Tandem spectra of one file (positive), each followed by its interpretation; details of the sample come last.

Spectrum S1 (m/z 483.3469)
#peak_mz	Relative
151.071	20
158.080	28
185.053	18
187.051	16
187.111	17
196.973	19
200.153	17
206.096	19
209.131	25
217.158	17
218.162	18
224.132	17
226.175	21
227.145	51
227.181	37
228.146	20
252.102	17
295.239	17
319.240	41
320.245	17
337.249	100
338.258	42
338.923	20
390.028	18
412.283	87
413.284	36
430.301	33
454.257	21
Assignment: Likely glycocholic acid, CC(CCC(=O)NCC(=O)O)C1CCC2C3C(O)CC4CC(O)CCC4(C)C3CC(O)C12C or a close isomer (C26H43NO6, [M+NH4]+). (p = 0.74). Eluted at 313 s.
Fragment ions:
- 151.071 C4H11N2O4+
- 158.080 C7H12NO3+
- 187.051 C10H7N2O2+
- 187.111 C13H15O+
- 206.096 C15H12N+
- 209.131 C16H17+
- 217.158 C15H21O+
- 227.145 C16H19O+
- 227.181 C17H23+
- 252.102 C16H14NO2+
- 295.239 C17H31N2O2+
- 412.283 C26H38NO3+ loss of H9NO3

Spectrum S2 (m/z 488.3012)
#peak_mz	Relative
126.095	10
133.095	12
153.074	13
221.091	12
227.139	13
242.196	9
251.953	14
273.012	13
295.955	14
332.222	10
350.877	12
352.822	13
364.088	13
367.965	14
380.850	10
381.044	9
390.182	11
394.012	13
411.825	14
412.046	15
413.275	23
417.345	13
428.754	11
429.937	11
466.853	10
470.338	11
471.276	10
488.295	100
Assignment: Tentative composition C26H43NNaO6+. This ion alone may not settle the call. Much of the strong signal is not assigned to this ion. Eluted at 273 s.

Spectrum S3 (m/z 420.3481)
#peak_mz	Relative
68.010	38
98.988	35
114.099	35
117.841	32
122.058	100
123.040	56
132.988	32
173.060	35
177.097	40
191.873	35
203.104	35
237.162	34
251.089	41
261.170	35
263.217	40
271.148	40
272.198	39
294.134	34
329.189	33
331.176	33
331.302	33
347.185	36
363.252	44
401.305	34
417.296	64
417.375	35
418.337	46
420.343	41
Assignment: Tentative composition C26H46NO3+. Much of the strong signal is not assigned to this ion. Eluted at 587 s.

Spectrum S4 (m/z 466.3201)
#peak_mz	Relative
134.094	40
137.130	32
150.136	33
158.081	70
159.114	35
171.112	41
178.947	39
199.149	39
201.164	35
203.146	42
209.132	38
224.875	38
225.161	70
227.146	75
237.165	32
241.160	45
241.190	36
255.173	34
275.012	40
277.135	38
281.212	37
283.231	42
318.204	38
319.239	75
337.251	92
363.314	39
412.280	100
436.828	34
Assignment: Tentative composition C26H44NO6+. (p = 0.80). Eluted at 265 s.
Fragment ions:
- 158.081 C7H12NO3+
- 199.149 C15H19+
- 201.164 C15H21+
- 209.132 C16H17+
- 225.161 C17H21+
- 227.146 C16H19O+
- 237.165 C18H21+
- 241.160 C17H21O+
- 255.173 C18H23O+
- 281.212 C17H29O3+
- 319.239 C24H31+
- 337.251 C24H33O+

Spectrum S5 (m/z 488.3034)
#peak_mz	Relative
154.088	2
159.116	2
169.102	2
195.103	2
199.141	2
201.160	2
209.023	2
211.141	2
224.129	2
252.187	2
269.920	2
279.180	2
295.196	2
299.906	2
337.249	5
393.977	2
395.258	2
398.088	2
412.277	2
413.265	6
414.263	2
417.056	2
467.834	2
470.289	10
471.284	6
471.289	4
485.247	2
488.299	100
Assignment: Tentative composition C26H43NNaO6+. This ion alone may not settle the call. Eluted at 309 s.

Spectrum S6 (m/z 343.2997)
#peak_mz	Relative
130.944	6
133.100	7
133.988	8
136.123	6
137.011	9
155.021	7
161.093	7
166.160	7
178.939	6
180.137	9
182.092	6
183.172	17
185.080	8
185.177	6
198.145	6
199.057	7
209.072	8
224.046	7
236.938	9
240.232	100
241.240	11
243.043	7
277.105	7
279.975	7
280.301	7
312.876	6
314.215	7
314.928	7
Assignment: Tentative composition C19H39N2O3+. This scan alone may not settle the call. (p = 0.86). Eluted at 333 s.
Fragment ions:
- 133.100 C10H13+
- 161.093 C6H13N2O3+
- 166.160 C11H20N+
- 180.137 C11H18NO+
- 240.232 C15H30NO+

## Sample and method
Organisms in the study include: Acropora, Porites
MS platform: maXis
Sample metadata: setting: Malden island; transect sample: B; extract: 70% methanol; material: coral or algae tissue disc; method: maXis qTOF positive mode
Title: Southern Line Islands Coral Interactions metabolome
